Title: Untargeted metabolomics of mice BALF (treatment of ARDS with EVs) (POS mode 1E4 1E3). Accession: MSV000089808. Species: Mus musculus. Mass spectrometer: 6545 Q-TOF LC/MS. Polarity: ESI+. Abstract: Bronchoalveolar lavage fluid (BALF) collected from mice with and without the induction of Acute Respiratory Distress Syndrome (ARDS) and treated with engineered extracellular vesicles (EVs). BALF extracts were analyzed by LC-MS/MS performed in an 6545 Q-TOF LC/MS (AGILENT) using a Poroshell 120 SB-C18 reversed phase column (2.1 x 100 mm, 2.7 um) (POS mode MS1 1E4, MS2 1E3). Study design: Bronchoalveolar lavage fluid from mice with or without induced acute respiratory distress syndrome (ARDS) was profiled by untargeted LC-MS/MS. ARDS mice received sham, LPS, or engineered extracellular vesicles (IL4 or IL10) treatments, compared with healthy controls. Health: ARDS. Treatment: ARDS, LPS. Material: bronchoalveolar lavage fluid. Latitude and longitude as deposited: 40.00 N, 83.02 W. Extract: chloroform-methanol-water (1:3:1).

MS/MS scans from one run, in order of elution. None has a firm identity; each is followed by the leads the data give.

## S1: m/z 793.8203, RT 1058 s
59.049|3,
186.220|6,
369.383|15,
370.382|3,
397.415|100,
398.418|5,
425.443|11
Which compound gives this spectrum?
Ion formula probably C50H105N4O2+.
Fragment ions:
  186.220 = C12H28N+
  369.383 = C23H49N2O+
  397.415 = C25H53N2O+
  425.443 = C27H57N2O+

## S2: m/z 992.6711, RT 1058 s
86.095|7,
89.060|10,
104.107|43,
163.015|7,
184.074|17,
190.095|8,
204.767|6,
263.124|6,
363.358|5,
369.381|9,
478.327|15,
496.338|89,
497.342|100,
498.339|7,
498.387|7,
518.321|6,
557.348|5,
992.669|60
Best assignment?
Ion formula probably C48H101N2O14P2+. The selected precursor is its M+1 isotope peak.

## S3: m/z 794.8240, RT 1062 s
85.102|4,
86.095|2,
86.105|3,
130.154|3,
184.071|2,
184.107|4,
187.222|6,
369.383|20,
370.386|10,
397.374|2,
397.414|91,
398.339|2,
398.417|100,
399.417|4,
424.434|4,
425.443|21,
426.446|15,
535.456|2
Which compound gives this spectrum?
Ion formula probably C50H105N4O2+. The selected precursor is its M+1 isotope peak.

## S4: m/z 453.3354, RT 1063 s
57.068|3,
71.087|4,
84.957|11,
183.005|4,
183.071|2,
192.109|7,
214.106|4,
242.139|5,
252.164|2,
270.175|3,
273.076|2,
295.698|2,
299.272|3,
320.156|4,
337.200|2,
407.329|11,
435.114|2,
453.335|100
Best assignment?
Ion formula probably C30H45O3+.

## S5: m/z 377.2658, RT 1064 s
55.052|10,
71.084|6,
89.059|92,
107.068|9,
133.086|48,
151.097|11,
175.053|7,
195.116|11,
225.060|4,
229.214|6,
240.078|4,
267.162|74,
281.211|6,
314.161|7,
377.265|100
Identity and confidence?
Unassigned.

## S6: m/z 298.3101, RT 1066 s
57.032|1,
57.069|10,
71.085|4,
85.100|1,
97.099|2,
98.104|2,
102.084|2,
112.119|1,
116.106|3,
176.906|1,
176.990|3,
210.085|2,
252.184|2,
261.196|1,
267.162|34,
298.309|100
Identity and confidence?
Ion formula probably C19H40NO+.

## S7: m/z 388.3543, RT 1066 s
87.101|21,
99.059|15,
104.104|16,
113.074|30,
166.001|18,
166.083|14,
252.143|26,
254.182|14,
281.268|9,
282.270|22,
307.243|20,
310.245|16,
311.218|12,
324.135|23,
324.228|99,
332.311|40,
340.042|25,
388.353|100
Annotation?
Ion formula probably C24H47NNaO+. This ion alone may not settle the call. Much of the strong signal is not assigned to this ion.

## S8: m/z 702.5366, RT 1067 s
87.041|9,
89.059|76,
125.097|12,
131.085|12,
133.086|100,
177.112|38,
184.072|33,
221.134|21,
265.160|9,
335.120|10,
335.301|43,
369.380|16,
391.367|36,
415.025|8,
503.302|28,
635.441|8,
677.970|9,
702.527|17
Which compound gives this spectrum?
Unknown.
